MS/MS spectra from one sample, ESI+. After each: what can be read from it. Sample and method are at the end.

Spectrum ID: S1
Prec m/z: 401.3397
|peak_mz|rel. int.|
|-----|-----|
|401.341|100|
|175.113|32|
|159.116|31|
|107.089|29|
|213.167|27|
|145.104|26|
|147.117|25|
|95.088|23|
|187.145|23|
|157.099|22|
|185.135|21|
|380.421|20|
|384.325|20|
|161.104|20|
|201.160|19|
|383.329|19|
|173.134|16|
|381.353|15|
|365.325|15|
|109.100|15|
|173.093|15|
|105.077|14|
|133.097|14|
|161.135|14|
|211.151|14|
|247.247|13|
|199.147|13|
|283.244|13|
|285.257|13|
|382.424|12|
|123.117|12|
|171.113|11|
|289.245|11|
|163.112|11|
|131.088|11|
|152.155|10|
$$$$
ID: Ion formula C27H45O2+; adduct and structure open. Much of the strong signal is not assigned to this ion. It comes off at 8.2 min.

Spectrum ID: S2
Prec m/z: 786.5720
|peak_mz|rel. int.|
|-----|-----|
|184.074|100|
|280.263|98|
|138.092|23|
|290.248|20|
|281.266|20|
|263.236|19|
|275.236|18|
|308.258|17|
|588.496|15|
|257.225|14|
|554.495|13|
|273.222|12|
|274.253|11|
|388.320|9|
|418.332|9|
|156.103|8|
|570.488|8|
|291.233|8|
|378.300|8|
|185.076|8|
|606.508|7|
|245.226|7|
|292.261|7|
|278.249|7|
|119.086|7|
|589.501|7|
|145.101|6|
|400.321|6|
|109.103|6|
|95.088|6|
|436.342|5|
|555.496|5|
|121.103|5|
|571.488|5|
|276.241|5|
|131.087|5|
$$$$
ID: Fragments with one fitting formula: 145.101 C11H13+, 138.092 C8H12NO+, 119.086 C9H11+. It comes off at 8.2 min.

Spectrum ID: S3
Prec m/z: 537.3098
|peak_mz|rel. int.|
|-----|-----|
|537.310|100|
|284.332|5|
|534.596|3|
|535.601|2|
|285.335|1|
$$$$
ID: Best ion formula, uncertain: C31H47NaO4P+. This ion alone may not settle the call. It comes off at 8.3 min.

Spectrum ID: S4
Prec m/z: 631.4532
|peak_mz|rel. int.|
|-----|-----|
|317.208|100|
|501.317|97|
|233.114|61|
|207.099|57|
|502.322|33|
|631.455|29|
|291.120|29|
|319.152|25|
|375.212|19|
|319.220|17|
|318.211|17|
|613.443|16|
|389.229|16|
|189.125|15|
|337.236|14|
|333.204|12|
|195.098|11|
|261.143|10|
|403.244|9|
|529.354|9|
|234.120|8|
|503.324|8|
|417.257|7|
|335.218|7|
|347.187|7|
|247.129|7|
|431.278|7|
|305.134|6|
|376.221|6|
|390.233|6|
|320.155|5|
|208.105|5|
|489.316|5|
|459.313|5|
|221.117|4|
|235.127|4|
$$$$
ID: Losses from the precursor: H2O to 613.443. It comes off at 8.3 min.

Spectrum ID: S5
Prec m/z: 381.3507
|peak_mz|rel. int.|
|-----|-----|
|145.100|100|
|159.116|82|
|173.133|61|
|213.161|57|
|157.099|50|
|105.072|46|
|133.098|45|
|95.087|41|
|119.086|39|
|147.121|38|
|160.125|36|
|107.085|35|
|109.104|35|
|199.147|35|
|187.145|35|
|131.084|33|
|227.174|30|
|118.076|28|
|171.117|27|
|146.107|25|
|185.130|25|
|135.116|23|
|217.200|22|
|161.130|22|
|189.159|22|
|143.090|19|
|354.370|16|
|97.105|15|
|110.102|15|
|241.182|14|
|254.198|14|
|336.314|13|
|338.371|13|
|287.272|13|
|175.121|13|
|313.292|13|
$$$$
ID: Fragments with one fitting formula: 173.133 C13H17+, 171.117 C13H15+, 135.116 C10H15+, 119.086 C9H11+, 107.085 C8H11+. It comes off at 8.4 min.

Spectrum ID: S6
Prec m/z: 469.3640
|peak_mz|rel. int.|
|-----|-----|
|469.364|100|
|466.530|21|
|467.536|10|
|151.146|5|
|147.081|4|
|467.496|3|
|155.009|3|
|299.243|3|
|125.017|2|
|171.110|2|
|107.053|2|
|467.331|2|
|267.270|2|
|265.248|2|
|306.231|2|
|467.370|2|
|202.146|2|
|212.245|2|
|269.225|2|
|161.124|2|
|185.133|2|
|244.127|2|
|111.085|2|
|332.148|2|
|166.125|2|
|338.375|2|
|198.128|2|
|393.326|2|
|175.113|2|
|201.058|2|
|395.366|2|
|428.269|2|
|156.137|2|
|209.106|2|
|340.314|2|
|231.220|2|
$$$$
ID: Ion formula C29H50NaO3+; adduct and structure open. This ion alone may not settle the call. It comes off at 8.7 min.

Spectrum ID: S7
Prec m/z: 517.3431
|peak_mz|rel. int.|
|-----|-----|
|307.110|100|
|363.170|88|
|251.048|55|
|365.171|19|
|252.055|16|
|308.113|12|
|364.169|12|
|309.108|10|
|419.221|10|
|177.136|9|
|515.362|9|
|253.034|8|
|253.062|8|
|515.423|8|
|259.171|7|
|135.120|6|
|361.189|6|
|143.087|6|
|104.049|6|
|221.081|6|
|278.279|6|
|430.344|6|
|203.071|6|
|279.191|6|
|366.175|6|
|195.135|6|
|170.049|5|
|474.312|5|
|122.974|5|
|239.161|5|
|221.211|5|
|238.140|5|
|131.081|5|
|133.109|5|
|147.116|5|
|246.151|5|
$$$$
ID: Ion C31H50O4P+, likely [M+H]+ of C31H49O4P; structure open. Likely class: Organic phosphoric acids and derivatives. (p = 0.88). It comes off at 8.9 min.
Possible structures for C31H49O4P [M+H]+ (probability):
CC(C)OP(=O)(Oc1ccc(C(C)(C)C)cc1C(C)(C)C)Oc1ccc(C(C)(C)C)cc1C(C)(C)C (in silico): 0.14
CCCOP(=O)(Oc1ccc(C(C)(C)C)cc1C(C)(C)C)Oc1ccc(C(C)(C)C)cc1C(C)(C)C (in silico): 0.06
something else: 0.80
Peaks:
147.116 = C11H15+
252.055 = C12H13O4P+•
253.062 = C12H14O4P+
307.110 = C16H20O4P+
363.170 = C20H28O4P+

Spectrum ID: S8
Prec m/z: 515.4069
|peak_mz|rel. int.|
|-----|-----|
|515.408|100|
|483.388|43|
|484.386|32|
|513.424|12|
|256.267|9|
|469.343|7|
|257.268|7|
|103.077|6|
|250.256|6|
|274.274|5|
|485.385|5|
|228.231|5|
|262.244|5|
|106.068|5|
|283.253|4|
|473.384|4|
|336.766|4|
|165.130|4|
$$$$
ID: Best ion formula, uncertain: C31H56NaO4+. It comes off at 9.5 min.

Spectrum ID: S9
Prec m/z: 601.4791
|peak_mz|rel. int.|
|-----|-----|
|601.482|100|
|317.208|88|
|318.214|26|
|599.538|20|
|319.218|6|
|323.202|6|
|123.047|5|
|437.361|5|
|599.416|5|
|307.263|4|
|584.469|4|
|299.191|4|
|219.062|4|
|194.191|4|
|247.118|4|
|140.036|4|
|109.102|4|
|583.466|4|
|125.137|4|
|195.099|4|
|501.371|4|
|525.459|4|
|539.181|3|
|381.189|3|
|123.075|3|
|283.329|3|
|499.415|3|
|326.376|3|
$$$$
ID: Candidate ion formulas, none certain: C33H65N2O7+, score 0.58. If right, neutral C33H64N2O7, [M+H]+. If C33H65N2O7+: main product ions: 583.466 C33H63N2O6+, 323.202 C22H27O2+, 317.208 C15H29N2O5+, 307.263 C20H35O2+, 247.118 C11H19O6+, 219.062 C7H11N2O6+, 195.099 C6H15N2O5+, 194.191 C13H24N+, 109.102 C8H13+. It comes off at 9.8 min.

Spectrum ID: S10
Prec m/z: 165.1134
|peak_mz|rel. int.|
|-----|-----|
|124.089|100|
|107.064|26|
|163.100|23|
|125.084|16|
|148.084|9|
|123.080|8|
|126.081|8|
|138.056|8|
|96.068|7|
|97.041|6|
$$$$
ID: Best ion formula, uncertain: C8H13N4+. This scan alone may not settle the call. Much of the strong signal is not assigned to this ion. It comes off at 12.3 min.

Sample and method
Sample origin: Trachymyrmex septentrionalis fungus garden with fungus
Mass spectrometer: maXis
Study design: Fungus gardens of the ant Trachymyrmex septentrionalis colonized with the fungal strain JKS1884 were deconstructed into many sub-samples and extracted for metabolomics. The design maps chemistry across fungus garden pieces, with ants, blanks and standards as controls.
Material: fungus garden
Method: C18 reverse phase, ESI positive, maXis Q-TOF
Strain: JKS1884
Extract: dichloromethane-methanol 2:1
Study: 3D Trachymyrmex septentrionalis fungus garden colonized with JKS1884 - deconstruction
